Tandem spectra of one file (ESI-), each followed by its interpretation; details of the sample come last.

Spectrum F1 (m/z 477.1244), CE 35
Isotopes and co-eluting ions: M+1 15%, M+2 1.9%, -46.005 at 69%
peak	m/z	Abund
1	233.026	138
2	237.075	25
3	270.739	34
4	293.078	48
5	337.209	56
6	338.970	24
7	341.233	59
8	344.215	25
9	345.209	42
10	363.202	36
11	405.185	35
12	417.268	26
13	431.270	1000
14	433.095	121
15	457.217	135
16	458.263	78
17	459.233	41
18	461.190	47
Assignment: Best ion formula, uncertain: C19H25O14-. This ion alone may not settle the call. Much of the strong signal is not assigned to this ion. RT 1804 s.

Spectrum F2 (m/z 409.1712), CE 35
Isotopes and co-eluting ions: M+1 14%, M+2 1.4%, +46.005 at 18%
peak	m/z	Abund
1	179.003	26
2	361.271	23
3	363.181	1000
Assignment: Best ion formula, uncertain: C17H29O11-. This scan alone may not settle the call. Much of the strong signal is not assigned to this ion. RT 1789 s.

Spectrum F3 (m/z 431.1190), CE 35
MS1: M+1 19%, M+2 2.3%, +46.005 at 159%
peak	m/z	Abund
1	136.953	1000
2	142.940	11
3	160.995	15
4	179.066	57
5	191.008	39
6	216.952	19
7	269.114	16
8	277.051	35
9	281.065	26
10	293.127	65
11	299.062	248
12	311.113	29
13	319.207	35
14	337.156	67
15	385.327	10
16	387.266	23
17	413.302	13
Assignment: Composition C18H23O12-; not identified further. This scan alone may not settle the call. Much of the strong signal is not assigned to this ion. RT 1803 s.

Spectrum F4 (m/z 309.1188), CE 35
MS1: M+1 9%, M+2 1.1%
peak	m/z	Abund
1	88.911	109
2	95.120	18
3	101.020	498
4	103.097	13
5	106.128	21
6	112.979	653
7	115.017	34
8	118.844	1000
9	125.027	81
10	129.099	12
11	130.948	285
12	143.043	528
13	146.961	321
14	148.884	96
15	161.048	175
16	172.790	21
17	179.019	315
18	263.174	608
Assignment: Composition C12H21O9-; not identified further. This scan alone may not settle the call. Much of the strong signal is not assigned to this ion. RT 1792 s.

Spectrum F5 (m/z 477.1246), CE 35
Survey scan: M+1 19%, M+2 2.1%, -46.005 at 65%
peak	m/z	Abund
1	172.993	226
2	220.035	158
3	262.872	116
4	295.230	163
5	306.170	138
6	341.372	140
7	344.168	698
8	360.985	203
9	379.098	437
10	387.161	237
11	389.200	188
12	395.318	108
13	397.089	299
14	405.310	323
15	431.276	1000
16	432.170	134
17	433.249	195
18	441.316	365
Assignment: Composition C19H25O14-; not identified further. This ion alone may not settle the call. Much of the strong signal is not assigned to this ion. RT 1798 s.

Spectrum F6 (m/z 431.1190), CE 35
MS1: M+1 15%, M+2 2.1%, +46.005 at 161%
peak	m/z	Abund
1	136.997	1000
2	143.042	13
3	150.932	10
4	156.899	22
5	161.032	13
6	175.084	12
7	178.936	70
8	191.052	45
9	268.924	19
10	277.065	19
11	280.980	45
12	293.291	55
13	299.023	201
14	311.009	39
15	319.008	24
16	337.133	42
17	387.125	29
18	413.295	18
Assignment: Composition C18H23O12-; not identified further. This scan alone may not settle the call. Much of the strong signal is not assigned to this ion. RT 1801 s.

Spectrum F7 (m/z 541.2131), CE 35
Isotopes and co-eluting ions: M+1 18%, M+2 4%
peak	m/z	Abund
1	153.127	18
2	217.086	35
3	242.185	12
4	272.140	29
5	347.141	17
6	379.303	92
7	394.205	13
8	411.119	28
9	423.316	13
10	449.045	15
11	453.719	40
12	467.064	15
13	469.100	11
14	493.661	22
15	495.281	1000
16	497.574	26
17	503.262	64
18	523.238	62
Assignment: Best ion formula, uncertain: C22H37O15-. This scan alone may not settle the call. Much of the strong signal is not assigned to this ion. RT 1795 s.

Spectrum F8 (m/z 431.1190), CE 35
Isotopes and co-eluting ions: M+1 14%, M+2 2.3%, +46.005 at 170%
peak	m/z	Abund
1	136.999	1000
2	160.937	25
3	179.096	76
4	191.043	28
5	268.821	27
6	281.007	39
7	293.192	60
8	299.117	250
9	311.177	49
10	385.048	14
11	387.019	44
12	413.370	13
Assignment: Composition C18H23O12-; not identified further. This scan alone may not settle the call. Much of the strong signal is not assigned to this ion. RT 1793 s.

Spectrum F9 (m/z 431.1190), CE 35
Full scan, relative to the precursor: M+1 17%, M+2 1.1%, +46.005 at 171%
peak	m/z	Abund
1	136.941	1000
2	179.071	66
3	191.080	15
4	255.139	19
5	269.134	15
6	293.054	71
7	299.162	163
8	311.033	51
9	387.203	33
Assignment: Composition C18H23O12-; not identified further. This scan alone may not settle the call. Much of the strong signal is not assigned to this ion. RT 1791 s.

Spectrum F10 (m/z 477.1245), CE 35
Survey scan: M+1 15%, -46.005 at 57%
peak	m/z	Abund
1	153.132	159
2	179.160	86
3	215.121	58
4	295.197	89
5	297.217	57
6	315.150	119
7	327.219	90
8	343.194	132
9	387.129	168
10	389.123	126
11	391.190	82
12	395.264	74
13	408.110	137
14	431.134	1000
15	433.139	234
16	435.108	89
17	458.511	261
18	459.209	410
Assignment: Composition C19H25O14-; not identified further. This ion alone may not settle the call. Much of the strong signal is not assigned to this ion. RT 1797 s.

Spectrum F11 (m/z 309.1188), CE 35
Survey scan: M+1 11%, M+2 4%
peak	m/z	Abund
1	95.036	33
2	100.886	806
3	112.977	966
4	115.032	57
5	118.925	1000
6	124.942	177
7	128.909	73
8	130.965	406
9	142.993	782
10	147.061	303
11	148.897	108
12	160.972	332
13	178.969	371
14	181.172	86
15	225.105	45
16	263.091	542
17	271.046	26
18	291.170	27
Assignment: Composition C12H21O9-; not identified further. This scan alone may not settle the call. Much of the strong signal is not assigned to this ion. RT 1787 s.

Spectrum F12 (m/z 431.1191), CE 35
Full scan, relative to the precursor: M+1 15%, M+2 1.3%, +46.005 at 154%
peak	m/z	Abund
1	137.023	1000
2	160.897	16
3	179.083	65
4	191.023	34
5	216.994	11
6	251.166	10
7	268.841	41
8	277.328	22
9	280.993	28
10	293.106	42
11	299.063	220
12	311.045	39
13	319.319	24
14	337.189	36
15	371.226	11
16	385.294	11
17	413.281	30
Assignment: Best ion formula, uncertain: C18H23O12-. Much of the strong signal is not assigned to this ion. RT 1799 s.

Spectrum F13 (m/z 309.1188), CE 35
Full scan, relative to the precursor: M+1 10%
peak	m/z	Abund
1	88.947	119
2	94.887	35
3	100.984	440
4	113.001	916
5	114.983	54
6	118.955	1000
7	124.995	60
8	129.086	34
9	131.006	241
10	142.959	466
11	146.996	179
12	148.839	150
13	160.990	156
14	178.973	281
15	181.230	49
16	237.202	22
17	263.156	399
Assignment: Composition C12H21O9-; not identified further. This scan alone may not settle the call. Much of the strong signal is not assigned to this ion. RT 1789 s.

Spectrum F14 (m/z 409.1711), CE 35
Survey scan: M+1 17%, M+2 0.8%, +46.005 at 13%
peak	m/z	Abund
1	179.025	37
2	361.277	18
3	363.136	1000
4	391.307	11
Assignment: Best ion formula, uncertain: C17H29O11-. This scan alone may not settle the call. Much of the strong signal is not assigned to this ion. RT 1791 s.

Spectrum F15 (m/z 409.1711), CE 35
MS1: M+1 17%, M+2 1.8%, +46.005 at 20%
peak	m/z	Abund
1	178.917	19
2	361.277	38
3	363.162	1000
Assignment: Best ion formula, uncertain: C17H29O11-. This scan alone may not settle the call. RT 1787 s.

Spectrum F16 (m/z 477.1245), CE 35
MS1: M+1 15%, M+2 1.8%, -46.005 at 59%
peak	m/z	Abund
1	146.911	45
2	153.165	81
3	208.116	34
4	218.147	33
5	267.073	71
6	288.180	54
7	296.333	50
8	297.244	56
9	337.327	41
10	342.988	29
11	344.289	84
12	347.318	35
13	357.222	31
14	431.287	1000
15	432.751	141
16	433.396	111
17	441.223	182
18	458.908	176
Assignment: Best ion formula, uncertain: C19H25O14-. This ion alone may not settle the call. Much of the strong signal is not assigned to this ion. RT 1790 s.

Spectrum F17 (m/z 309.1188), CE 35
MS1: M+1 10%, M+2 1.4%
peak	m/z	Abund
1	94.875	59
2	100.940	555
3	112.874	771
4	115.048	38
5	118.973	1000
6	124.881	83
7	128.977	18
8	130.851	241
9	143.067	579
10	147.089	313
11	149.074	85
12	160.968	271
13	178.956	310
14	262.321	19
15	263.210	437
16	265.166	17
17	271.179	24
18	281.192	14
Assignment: Composition C12H21O9-; not identified further. This scan alone may not settle the call. Much of the strong signal is not assigned to this ion. RT 1791 s.

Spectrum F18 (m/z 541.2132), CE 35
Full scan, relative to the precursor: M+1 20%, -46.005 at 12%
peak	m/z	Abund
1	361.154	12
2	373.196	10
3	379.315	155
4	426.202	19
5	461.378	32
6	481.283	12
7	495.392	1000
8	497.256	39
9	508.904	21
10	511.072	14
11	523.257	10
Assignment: Best ion formula, uncertain: C22H37O15-. This scan alone may not settle the call. Much of the strong signal is not assigned to this ion. RT 1791 s.

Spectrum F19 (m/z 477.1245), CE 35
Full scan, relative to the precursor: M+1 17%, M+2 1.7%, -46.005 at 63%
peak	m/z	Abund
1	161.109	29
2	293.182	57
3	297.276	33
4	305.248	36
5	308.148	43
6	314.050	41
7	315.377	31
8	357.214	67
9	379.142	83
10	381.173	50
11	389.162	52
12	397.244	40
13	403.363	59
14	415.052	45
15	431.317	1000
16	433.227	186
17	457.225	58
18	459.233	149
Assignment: Composition C19H25O14-; not identified further. This ion alone may not settle the call. Much of the strong signal is not assigned to this ion. RT 1802 s.

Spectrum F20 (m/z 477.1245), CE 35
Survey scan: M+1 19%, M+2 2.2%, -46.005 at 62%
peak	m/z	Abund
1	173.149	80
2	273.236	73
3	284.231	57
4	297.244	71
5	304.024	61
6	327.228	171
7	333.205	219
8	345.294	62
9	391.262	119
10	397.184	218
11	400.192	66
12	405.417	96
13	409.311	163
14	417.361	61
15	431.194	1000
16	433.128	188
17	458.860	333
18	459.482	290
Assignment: Best ion formula, uncertain: C19H25O14-. This ion alone may not settle the call. Much of the strong signal is not assigned to this ion. RT 1795 s.

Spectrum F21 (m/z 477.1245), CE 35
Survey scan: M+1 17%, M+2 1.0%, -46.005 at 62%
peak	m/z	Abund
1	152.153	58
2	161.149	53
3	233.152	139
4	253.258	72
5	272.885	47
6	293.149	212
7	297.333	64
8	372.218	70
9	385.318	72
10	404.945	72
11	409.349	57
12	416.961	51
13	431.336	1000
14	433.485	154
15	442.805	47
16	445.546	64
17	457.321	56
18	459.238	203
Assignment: Composition C19H25O14-; not identified further. This ion alone may not settle the call. Much of the strong signal is not assigned to this ion. RT 1800 s.

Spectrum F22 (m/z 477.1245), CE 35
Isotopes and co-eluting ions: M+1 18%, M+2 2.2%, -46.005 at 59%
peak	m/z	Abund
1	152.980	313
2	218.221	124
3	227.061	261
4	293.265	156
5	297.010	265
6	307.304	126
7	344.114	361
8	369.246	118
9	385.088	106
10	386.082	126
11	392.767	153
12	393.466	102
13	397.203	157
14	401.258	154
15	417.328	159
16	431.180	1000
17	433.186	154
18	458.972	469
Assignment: Best ion formula, uncertain: C19H25O14-. This ion alone may not settle the call. Much of the strong signal is not assigned to this ion. RT 1792 s.

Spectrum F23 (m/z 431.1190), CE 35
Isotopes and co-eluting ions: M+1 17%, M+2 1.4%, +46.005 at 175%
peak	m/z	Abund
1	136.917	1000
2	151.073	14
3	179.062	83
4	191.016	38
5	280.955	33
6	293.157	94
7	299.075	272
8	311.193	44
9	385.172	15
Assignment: Composition C18H23O12-; not identified further. This scan alone may not settle the call. Much of the strong signal is not assigned to this ion. RT 1789 s.

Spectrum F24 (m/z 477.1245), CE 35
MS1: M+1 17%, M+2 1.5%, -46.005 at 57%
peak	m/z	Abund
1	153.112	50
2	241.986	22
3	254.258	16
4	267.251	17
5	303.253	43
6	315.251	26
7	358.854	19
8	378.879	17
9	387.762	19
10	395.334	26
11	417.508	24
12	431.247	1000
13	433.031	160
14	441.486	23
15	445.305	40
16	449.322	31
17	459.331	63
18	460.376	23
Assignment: Composition C19H25O14-; not identified further. This ion alone may not settle the call. Much of the strong signal is not assigned to this ion. RT 1788 s.

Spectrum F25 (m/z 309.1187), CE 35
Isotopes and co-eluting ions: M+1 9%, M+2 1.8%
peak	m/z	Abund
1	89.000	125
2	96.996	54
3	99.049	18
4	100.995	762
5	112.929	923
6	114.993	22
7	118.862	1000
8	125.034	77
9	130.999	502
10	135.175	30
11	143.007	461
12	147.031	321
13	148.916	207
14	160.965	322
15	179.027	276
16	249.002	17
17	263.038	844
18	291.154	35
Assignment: Composition C12H21O9-; not identified further. This scan alone may not settle the call. Much of the strong signal is not assigned to this ion. RT 1794 s.

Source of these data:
Listed for the study as a whole: Petroselinum crispum, blank sample
Mass spectrometer: LTQ-FT (Thermo Fisher Scientific)
Sample metadata: tissue: shoot; organism: Petroselinum crispum; cultivar: Paramount
Title: LC-MS analysis of parsley
